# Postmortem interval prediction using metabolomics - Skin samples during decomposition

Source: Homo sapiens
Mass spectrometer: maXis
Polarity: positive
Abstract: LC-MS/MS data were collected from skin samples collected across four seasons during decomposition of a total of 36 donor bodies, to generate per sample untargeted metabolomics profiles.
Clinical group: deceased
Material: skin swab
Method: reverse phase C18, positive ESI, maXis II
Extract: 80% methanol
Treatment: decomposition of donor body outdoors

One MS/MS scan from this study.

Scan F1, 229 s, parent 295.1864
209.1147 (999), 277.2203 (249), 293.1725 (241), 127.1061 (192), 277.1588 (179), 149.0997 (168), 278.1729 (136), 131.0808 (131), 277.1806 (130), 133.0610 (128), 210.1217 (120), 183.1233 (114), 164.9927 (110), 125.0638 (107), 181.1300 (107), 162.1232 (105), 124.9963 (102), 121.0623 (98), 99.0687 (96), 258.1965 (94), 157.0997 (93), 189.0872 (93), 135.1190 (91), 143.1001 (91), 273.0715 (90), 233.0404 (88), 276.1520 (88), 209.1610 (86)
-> Ion formula probably C17H27O4+. This scan alone may not settle the call. Some main peaks are unassigned, so the spectrum may be mixed.
